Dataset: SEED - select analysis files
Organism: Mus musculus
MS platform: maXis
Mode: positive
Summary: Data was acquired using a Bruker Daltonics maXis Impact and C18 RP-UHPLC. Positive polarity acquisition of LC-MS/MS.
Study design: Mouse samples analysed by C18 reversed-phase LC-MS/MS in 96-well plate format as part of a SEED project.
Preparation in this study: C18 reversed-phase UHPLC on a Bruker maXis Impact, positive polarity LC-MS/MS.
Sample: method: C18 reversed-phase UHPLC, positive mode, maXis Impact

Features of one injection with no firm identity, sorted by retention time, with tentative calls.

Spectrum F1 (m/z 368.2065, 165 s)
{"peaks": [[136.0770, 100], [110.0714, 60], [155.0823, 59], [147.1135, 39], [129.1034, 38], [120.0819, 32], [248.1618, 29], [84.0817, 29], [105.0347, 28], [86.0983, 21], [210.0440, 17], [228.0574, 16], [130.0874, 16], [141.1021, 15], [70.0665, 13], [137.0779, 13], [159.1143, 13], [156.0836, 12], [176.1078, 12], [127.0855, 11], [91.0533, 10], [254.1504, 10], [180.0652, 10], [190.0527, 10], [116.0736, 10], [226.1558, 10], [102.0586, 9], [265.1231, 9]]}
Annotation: By mass alone: 147.1135 C6H15N2O2+, 136.0770 C8H10NO+, 130.0874 C6H12NO2+, 129.1034 C6H13N2O+, 120.0819 C8H10N+, 110.0714 C5H8N3+, 84.0817 C5H10N+, 70.0665 C4H8N+. Commonly read as 136.0770 (tyrosine immonium), 120.0819 (phenylalanine immonium), 110.0714 (histidine immonium), though other structures fit.

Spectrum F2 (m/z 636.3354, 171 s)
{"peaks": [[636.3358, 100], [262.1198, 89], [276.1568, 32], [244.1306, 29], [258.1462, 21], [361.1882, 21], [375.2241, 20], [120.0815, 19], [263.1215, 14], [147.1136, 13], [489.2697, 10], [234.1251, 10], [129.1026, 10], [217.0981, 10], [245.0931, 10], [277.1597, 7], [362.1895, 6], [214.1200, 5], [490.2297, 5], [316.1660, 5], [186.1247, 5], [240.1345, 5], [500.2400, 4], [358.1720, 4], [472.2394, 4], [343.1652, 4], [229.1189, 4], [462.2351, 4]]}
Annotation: Ion formula probably C29H46N7O9+. Estimated probability 0.61.
Candidates for C29H45N7O9 [M+H]+, with the chance of each: CC(C)C(NC(=O)C(CC(N)=O)NC(=O)C(N)Cc1ccccc1)C(=O)NC(CCC(=O)O)C(=O)NC(CCCCN)C(=O)O: 40% | something else: 60%
Fragment ions: 120.0815: C8H10N+ | 129.1026: C6H13N2O+ | 147.1136: C6H15N2O2+ | 186.1247: C8H16N3O2+ | 214.1200: C9H16N3O3+ | 217.0981: C12H13N2O2+ | 229.1189: C10H17N2O4+ | 234.1251: C12H16N3O2+ | 245.0931: C13H13N2O3+ | 262.1198: C13H16N3O3+ | 472.2394: C27H30N5O3+ (loss of C2H16N2O6) | 489.2697: C20H37N6O8+ (loss of C9H9NO) | 636.3358: precursor

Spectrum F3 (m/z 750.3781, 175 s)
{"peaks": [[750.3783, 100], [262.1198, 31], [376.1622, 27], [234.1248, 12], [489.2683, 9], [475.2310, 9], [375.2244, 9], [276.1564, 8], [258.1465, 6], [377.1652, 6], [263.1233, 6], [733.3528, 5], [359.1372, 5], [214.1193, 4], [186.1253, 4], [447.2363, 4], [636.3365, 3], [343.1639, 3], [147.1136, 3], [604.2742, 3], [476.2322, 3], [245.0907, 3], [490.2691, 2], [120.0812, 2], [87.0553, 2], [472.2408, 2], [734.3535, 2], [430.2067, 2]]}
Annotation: Neutral losses: NH3 to 733.3528. By mass alone: 147.1136 C6H15N2O2+, 120.0812 C8H10N+, 87.0553 C3H7N2O+.

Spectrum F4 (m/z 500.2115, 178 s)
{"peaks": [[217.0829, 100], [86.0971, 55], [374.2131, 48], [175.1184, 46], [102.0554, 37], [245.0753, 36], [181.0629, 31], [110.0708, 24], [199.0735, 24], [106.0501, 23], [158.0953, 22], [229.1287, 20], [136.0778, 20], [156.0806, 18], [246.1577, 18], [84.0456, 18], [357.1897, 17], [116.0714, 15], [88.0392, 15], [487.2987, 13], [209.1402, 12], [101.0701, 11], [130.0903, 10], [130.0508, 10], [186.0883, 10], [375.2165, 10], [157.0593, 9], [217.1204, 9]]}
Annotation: By mass alone: 130.0508 C5H8NO3+, 116.0714 C5H10NO2+, 106.0501 C3H8NO3+, 102.0554 C4H8NO2+, 88.0392 C3H6NO2+, 86.0971 C5H12N+, 84.0456 C4H6NO+. Commonly read as 86.0971 (leucine or isoleucine immonium), 84.0456 (glutamate or glutamine fragment), though other structures fit.

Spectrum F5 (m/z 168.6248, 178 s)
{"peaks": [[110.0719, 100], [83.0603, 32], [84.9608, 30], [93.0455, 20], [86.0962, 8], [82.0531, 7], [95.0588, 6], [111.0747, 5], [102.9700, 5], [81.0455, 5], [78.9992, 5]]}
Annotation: Not annotated.

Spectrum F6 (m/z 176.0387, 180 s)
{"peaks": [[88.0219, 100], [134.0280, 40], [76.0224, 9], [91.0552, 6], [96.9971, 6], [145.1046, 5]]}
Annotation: Ion C6H10NO3S+, likely [M+H]+ of C6H9NO3S; structure open. Class: Carboxylic acids and derivatives. Estimated probability 0.89.
Candidates for C6H9NO3S [M+H]+, with the chance of each: CC(=O)N1CSCC1C(=O)O: 18% | N-Acetyl-thiaproline, CC(=O)N1CCSC1C(=O)O: 11% | something else: 71%
Fragment ions: 76.0224: C2H6NS+ (loss of C4H4O3) | 88.0219: C3H6NS+ (loss of C3H4O3) | 134.0280: C4H8NO2S+ (loss of C2H2O)

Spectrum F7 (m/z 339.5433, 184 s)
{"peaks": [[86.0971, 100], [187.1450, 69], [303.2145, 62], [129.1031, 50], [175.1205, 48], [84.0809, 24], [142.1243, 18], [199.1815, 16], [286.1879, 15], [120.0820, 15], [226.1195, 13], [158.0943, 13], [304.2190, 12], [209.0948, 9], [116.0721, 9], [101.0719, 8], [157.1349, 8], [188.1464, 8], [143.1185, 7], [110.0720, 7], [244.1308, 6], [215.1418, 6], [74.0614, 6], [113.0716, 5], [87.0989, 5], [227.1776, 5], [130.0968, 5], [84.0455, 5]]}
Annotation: By mass alone: 120.0820 C8H10N+, 116.0721 C5H10NO2+, 113.0716 C5H9N2O+, 101.0719 C4H9N2O+, 86.0971 C5H12N+, 84.0809 C5H10N+, 84.0455 C4H6NO+, 74.0614 C3H8NO+. Commonly read as 86.0971 (leucine or isoleucine immonium), 84.0809 (lysine or pipecolate immonium), though other structures fit.

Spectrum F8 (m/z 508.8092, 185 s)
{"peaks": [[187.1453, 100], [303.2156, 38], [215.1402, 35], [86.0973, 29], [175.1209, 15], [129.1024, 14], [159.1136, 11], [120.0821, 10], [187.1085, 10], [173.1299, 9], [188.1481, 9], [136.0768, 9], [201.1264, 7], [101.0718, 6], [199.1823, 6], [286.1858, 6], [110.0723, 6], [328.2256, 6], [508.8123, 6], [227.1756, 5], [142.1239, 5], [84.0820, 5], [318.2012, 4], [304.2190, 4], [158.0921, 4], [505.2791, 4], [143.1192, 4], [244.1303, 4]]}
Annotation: By mass alone: 136.0768 C8H10NO+, 120.0821 C8H10N+, 101.0718 C4H9N2O+, 86.0973 C5H12N+. Commonly read as 86.0973 (leucine or isoleucine immonium), though other structures fit.
